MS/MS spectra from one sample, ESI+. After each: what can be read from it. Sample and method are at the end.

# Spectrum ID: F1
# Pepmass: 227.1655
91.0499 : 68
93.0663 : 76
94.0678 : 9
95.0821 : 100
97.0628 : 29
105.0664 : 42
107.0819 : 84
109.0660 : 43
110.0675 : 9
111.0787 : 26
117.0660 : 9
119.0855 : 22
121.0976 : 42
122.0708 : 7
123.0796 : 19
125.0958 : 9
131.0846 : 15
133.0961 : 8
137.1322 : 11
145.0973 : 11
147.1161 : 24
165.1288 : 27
Likely formula C13H22O3 ([M+H]+, ion C13H23O3+). Some main peaks are unassigned, so the spectrum may be mixed. Retention time: 3.0 min.

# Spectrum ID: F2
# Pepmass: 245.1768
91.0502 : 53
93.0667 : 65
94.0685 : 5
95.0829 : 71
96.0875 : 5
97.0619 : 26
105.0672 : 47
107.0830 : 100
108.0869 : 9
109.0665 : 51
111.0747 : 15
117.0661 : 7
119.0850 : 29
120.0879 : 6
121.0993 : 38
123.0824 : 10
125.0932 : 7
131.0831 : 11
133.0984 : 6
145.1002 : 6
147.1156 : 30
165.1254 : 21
The ion is C13H25O4+. This ion alone may not settle the call. Some main peaks are unassigned, so the spectrum may be mixed. Retention time: 3.0 min.

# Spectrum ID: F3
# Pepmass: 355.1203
135.0421 : 9
147.0390 : 23
163.0421 : 36
187.0797 : 19
205.0840 : 9 (C12H13O3+ loss of C8H6O3)
237.0571 : 9 (C15H9O3+ loss of C5H10O3)
253.0869 : 18 (C16H13O3+ loss of C4H6O3)
265.0502 : 100 (C16H9O4+ loss of C4H10O2)
266.0551 : 13
267.1019 : 13 (C17H15O3+ loss of C3H4O3)
277.0900 : 11
279.0716 : 12
281.0833 : 14 (C17H13O4+ loss of C3H6O2)
305.0792 : 35 (C19H13O4+ loss of CH6O2)
311.0942 : 11 (C18H15O5+ loss of C2H4O)
313.1003 : 9
319.0988 : 10 (C20H15O4+ loss of 2 H2O)
323.0927 : 98 (C19H15O5+ loss of CH4O)
324.0973 : 15
337.1078 : 28 (C20H17O5+ loss of H2O)
353.2252 : 14
355.1236 : 11
Likely formula C20H18O6 ([M+H]+, ion C20H19O6+). Confidence 0.80. Retention time: 3.0 min.

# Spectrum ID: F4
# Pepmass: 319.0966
231.0808 : 3
232.0903 : 9
243.0807 : 2
245.0926 : 4
257.0945 : 2
259.0788 : 3
260.0840 : 42
261.0909 : 6 (C18H13O2+ loss of C2H2O2)
271.0775 : 63 (C19H11O2+ loss of CH4O2)
272.0826 : 18
273.0750 : 4
275.1078 : 56 (C19H15O2+ loss of CO2)
276.1062 : 6
285.0889 : 3
286.0959 : 3
287.0748 : 2
288.0785 : 27
289.0853 : 8 (C19H13O3+ loss of CH2O)
291.1023 : 11 (C19H15O3+ loss of CO)
292.1047 : 3
303.1036 : 100
304.1043 : 11
The ion is C20H15O4+. This scan alone may not settle the call. Confidence 0.95. Retention time: 3.2 min.

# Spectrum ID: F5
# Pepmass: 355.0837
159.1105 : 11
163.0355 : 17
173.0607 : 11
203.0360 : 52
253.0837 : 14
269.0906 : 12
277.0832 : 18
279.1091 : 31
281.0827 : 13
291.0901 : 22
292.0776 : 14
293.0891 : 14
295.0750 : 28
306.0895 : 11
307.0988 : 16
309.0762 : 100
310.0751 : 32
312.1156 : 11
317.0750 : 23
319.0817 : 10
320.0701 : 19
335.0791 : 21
Tentative composition C19H15O7+. This scan alone may not settle the call. Retention time: 3.3 min.

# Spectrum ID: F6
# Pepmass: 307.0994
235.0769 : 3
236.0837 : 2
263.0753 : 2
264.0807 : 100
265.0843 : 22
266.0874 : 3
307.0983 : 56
Formula candidates: C19H15O4+ 0.58. If right, neutral C19H14O4, [M+H]+. Retention time: 3.4 min.

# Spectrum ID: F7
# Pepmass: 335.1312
232.0919 : 5
245.0946 : 5 (C18H13O+ loss of C3H6O3)
259.0833 : 4
260.0850 : 26
261.0923 : 6 (C18H13O2+ loss of C3H6O2)
271.0780 : 58 (C19H11O2+ loss of C2H8O2)
272.0832 : 19
273.0843 : 6
274.0702 : 3
275.1084 : 54 (C19H15O2+ loss of C2H4O2)
276.1075 : 12
286.1029 : 3
287.0862 : 2
288.0802 : 24
289.0865 : 13 (C19H13O3+ loss of C2H6O)
290.0938 : 3
291.1061 : 4
303.1047 : 100 (C20H15O3+ loss of CH4O)
304.1070 : 34
305.1086 : 5
319.0960 : 6 (C20H15O4+ loss of CH4)
320.1063 : 2
Likely formula C21H18O4 ([M+H]+, ion C21H19O4+). Confidence 0.78. Retention time: 3.7 min.

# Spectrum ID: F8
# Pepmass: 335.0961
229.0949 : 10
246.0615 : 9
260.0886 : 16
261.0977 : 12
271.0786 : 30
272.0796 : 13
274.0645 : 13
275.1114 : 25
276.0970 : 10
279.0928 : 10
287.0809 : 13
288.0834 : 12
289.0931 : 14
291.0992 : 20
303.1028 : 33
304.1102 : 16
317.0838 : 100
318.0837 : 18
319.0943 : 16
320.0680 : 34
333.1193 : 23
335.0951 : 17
Tentative composition C20H15O5+. This scan alone may not settle the call. Retention time: 3.7 min.

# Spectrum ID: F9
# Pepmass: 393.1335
145.0637 : 6 (C10H9O+)
262.0980 : 10
273.0948 : 10
274.0982 : 7
277.1190 : 37 (C19H17O2+ loss of C4H4O4)
278.1286 : 7
287.1102 : 19
290.0953 : 10
291.1028 : 100 (C19H15O3+ loss of C4H6O3)
292.1047 : 24
300.0791 : 18
305.1184 : 88 (C20H17O3+ loss of C3H4O3)
306.1183 : 26
315.1017 : 53 (C21H15O3+ loss of C2H6O3)
316.1059 : 10
317.1022 : 6 (C17H17O6+ loss of C6H4)
333.1118 : 43 (C21H17O4+ loss of C2H4O2)
334.1190 : 6
342.0777 : 6
347.1289 : 6 (C22H19O4+ loss of CH2O2)
357.1142 : 8 (C23H17O4+ loss of 2 H2O)
375.1236 : 10 (C23H19O5+ loss of H2O)
Tentative composition C23H21O6+. Confidence 0.77. Retention time: 3.8 min.

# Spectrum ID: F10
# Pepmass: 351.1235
145.0605 : 10
201.0549 : 9 (C12H9O3+ loss of C9H10O2)
245.0973 : 11 (C18H13O+ loss of C3H6O4)
259.1086 : 13 (C19H15O+ loss of C2H4O4)
262.1008 : 27
272.0854 : 21
273.0906 : 13 (C19H13O2+ loss of C2H6O3)
274.1029 : 13
276.0796 : 11
277.1234 : 39 (C19H17O2+ loss of C2H2O3)
287.1100 : 18 (C20H15O2+ loss of CH2O2 + H2O)
288.1103 : 9
290.0940 : 21
291.1018 : 43 (C19H15O3+ loss of C2H4O2)
292.1080 : 10
300.0758 : 34
301.0792 : 11
305.1177 : 100 (C20H17O3+ loss of CH2O2)
306.1222 : 28
315.1005 : 60 (C21H15O3+ loss of 2 H2O)
316.1063 : 19
333.1182 : 13
Likely formula C21H18O5 ([M+H]+, ion C21H19O5+). Confidence 0.86. Retention time: 3.9 min.

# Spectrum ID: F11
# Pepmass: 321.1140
232.0882 : 9
260.0853 : 12
261.0906 : 8 (C18H13O2+ loss of C2H4O2)
262.0992 : 8
264.0807 : 11
271.0742 : 5 (C19H11O2+ loss of CH6O2)
273.0909 : 7 (C19H13O2+ loss of CH4O2)
275.1053 : 26 (C19H15O2+ loss of CH2O2)
276.1069 : 6
277.1151 : 5
278.0957 : 8
279.1033 : 100 (C18H15O3+ loss of C2H2O)
280.1078 : 21
288.0779 : 7
289.0850 : 5 (C19H13O3+ loss of CH4O)
290.0908 : 6
291.1013 : 12 (C19H15O3+ loss of CH2O)
293.1176 : 5 (C19H17O3+ loss of CO)
303.1033 : 47 (C20H15O3+ loss of H2O)
304.1047 : 16
306.0921 : 9
321.1101 : 10 (C20H17O4+ precursor)
Tentative composition C20H17O4+. Confidence 0.77. Retention time: 3.9 min.

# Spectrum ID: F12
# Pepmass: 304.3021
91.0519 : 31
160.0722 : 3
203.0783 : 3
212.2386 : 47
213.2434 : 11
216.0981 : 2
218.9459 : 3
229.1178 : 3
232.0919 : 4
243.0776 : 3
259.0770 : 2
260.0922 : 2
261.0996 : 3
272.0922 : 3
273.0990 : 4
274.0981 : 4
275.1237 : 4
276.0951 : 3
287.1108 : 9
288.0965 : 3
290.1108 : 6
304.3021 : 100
The ion is C21H38N+. This scan alone may not settle the call. Retention time: 4.0 min.

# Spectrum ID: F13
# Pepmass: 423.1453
91.0491 : 6
132.0784 : 6
173.0423 : 6
203.0435 : 8
272.0913 : 6
279.1063 : 8
285.2081 : 7
287.1219 : 8
291.1004 : 14 (C19H15O3+ loss of C5H8O4)
292.0907 : 5
303.1018 : 100 (C20H15O3+ loss of C4H8O4)
304.1074 : 16
305.1026 : 8 (C16H17O6+ loss of C8H6O)
315.0967 : 6
317.0839 : 24 (C20H13O4+ loss of C4H10O3)
318.0833 : 6
321.1097 : 9 (C20H17O4+ loss of C4H6O3)
327.1466 : 6
331.1027 : 10
383.1781 : 6
405.1400 : 13
421.2882 : 24
Likely formula C24H22O7 ([M+H]+, ion C24H23O7+). This scan alone may not settle the call. Confidence 0.78. Retention time: 4.2 min.

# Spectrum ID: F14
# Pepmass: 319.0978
215.0897 : 9
243.0849 : 11
245.0952 : 13 (C18H13O+ loss of C2H2O3)
247.0809 : 10
248.0842 : 23
259.0750 : 15 (C18H11O2+ loss of C2H4O2)
260.0731 : 24
261.0946 : 42
271.0789 : 33
273.0879 : 25 (C19H13O2+ loss of CH2O2)
275.0871 : 28
276.0750 : 42
277.0842 : 10 (C18H13O3+ loss of C2H2O)
279.1043 : 12
289.0866 : 36 (C19H13O3+ loss of CH2O)
290.0945 : 21
291.1020 : 100 (C19H15O3+ loss of CO)
292.1099 : 31
303.1039 : 23
304.0751 : 78
305.0713 : 17
319.0990 : 66 (C20H15O4+ precursor)
Likely formula C20H14O4 ([M+H]+, ion C20H15O4+). This scan alone may not settle the call. Confidence 0.75. Retention time: 4.4 min.

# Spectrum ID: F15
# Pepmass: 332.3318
91.0504 : 24
98.9789 : 2
109.0979 : 2
203.0440 : 2
240.1042 : 2
240.2687 : 61 (C16H34N+ loss of C7H8)
241.2719 : 15
242.2778 : 1
259.1033 : 2
276.0623 : 2
304.1058 : 4
317.0912 : 2
319.0923 : 2
329.1886 : 2
332.3319 : 100 (C23H42N+ precursor)
Likely Benzyl-dimethyl-tetradecylammonium, CCCCCCCCCCCCCC[N+](C)(C)Cc1ccccc1 or a close isomer (C23H42N, [M]+). This scan alone may not settle the call. Confidence 0.82. Retention time: 4.4 min.
Chance of each structure: Benzyl-dimethyl-tetradecylammonium, CCCCCCCCCCCCCC[N+](C)(C)Cc1ccccc1 as [M]+ (0.38) | N-benzylhexadecan-1-amine, CCCCCCCCCCCCCCCCNCc1ccccc1 as [M+H]+ (0.04) | Piptamine(antibiotic), CCCCCCCCCCCCCCCN(C)Cc1ccccc1 as [M+H]+ (0.03) | none of these (0.55)

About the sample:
Organism: Streptomyces sp. QL37
Mass spectrometer: microTOF LC
Preparation in this study: Culture extracts diluted 1:10 and analysed by microTOF LC-MS; media controls diluted 1:10 or 1:100.
Study design: Extracts of Streptomyces sp. QL37 wild type, lug gene mutants and strains with lug genes expressed from an ermE promoter were grown on MM and R5 media and analysed alongside media controls and a lugdunomycin standard. The design tests the role of lug genes in lugdunomycin production.
Genotype: overexpression of lugOII under ermE promoter
Medium: minimal medium (MM)
Project: Streptomyces species QL37 standards
